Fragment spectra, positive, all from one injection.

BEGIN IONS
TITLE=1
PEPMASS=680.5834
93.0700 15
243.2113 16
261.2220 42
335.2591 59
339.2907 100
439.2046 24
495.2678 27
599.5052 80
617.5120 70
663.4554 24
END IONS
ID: Ion C41H78NO6+, likely [M+NH4]+ of C41H74O6; structure open. (p = 0.80). It comes off at 349 s. CE 35.
Peak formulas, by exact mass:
- 617.5120 C39H69O5+ (loss of C2H9NO)
- 599.5052 C39H67O4+ (loss of C2H11NO2)
- 339.2907 C21H39O3+
- 335.2591 C21H35O3+
- 261.2220 C18H29O+
- 243.2113 C18H27+
- 93.0700 C7H9+

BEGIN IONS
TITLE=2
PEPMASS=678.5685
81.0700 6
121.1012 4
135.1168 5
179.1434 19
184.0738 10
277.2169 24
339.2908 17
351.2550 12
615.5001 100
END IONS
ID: Ion formula probably C41H76NO6+. It comes off at 349 s. CE 35.
Peak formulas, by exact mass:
- 615.5001 C39H67O5+ (loss of C2H9NO)
- 351.2550 C24H33NO+•
- 339.2908 C21H39O3+
- 277.2169 C18H29O2+
- 179.1434 C12H19O+
- 81.0700 C6H9+

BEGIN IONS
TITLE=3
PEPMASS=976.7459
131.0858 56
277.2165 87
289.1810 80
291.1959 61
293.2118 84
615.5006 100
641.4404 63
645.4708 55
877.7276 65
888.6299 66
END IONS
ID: Small ions: 131.0858 C10H11+. Formula: undetermined. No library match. It comes off at 349 s. CE 35.

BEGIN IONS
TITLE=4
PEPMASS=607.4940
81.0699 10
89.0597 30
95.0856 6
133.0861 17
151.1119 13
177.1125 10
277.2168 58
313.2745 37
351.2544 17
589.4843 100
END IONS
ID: Ion formula probably C37H67O6+. It comes off at 350 s. CE 35.
Peak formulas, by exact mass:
- 589.4843 C37H65O5+ (loss of H2O)
- 351.2544 C21H35O4+
- 313.2745 C19H37O3+
- 277.2168 C18H29O2+
- 151.1119 C10H15O+
- 95.0856 C7H11+
- 81.0699 C6H9+

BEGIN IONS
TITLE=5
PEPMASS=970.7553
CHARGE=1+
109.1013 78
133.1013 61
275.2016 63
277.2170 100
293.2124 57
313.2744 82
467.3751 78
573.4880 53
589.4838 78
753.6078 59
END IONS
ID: Small ions: 133.1013 C10H13+, 109.1013 C8H13+. Formula: undetermined. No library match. It comes off at 350 s. CE 35.

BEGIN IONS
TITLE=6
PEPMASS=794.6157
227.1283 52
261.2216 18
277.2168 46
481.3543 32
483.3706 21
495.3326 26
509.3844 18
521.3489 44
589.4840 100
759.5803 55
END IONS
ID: Formula: undetermined. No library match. It comes off at 350 s. CE 35.

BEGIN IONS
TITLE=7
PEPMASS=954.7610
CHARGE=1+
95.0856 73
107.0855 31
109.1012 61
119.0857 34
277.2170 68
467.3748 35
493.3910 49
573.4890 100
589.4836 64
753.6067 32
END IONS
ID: Small ions: 119.0857 C9H11+, 109.1012 C8H13+, 107.0855 C8H11+, 95.0856 C7H11+. Formula: undetermined. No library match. It comes off at 350 s. CE 35.

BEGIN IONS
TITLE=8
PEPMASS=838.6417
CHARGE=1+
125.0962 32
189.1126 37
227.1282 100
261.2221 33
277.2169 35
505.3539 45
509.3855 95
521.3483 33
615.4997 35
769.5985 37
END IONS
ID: Ion formula probably C48H88NO10+. (p = 0.58). It comes off at 350 s. CE 35.
Peak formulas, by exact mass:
- 615.4997 C39H67O5+
- 521.3483 C30H49O7+
- 509.3855 C30H53O6+
- 505.3539 C30H49O6+
- 277.2169 C18H29O2+
- 261.2221 C18H29O+
- 227.1282 C12H19O4+
- 189.1126 C9H17O4+
- 125.0962 C8H13O+

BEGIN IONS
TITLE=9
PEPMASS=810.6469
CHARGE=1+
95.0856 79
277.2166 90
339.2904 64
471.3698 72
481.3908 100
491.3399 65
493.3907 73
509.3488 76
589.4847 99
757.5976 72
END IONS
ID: Ion formula probably C47H88NO9+. It comes off at 350 s. CE 35.
Peak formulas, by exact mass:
- 757.5976 C47H81O7+ (loss of 2 H2O + NH3)
- 589.4847 C37H65O5+
- 509.3488 C29H49O7+
- 493.3907 C30H53O5+
- 481.3908 C29H53O5+
- 471.3698 C27H51O6+
- 339.2904 C21H39O3+
- 277.2166 C18H29O2+
- 95.0856 C7H11+

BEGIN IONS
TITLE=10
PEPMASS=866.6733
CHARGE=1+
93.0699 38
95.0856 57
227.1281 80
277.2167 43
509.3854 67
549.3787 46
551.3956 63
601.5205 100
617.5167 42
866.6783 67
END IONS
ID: Small ions: 95.0856 C7H11+, 93.0699 C7H9+. Formula: undetermined. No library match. It comes off at 350 s. CE 35.

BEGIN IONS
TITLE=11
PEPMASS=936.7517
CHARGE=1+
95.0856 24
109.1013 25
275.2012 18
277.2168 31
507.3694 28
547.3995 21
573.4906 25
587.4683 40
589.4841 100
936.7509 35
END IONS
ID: Small ions: 109.1013 C8H13+, 95.0856 C7H11+. Formula: undetermined. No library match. It comes off at 350 s. CE 35.

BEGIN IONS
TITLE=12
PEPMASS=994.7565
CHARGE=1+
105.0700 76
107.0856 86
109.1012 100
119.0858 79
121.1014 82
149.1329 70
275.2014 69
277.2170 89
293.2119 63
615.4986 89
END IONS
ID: Ion formula probably C57H104NO12+. (p = 0.59). It comes off at 350 s. CE 35.
Peak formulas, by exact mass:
- 615.4986 C39H67O5+
- 293.2119 C18H29O3+
- 277.2170 C18H29O2+
- 275.2014 C18H27O2+
- 149.1329 C11H17+
- 119.0858 C9H11+
- 109.1012 C8H13+
- 107.0856 C8H11+
- 105.0700 C8H9+

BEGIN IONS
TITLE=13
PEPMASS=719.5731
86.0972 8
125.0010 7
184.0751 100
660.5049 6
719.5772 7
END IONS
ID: Ion C39H80N2O7P+, likely [M+H]+ of C39H79N2O7P; structure open. This scan alone may not settle the call. (p = 0.78). It comes off at 351 s. CE 35.
Peak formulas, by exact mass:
- 719.5772 precursor
- 184.0751 C12H10NO+
- 86.0972 C5H12N+

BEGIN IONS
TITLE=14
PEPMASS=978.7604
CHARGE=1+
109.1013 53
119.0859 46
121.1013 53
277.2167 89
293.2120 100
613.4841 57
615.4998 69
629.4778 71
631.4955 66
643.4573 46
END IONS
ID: Small ions: 119.0859 C9H11+, 109.1013 C8H13+. Formula: undetermined. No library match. It comes off at 351 s. CE 35.

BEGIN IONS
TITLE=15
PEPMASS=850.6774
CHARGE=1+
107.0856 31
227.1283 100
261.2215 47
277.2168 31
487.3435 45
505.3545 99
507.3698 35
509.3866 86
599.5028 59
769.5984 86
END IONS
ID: Ion formula probably C50H92NO9+. (p = 0.69). It comes off at 351 s. CE 35.
Peak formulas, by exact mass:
- 769.5984 C48H81O7+ (loss of C2H11NO2)
- 599.5028 C39H67O4+
- 507.3698 C30H51O6+
- 505.3545 C30H49O6+
- 277.2168 C18H29O2+
- 261.2215 C18H29O+
- 227.1283 C12H19O4+
- 107.0856 C8H11+

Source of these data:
Source: Homo sapiens
MS platform: Obitrap ID-X Tribrid
Method: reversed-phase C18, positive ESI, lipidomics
Clinical group: deceased body donor
Time: 2-10 days (fresh, pre-placement)
Decomposition stage: Fresh
Material: tibial bone
Title: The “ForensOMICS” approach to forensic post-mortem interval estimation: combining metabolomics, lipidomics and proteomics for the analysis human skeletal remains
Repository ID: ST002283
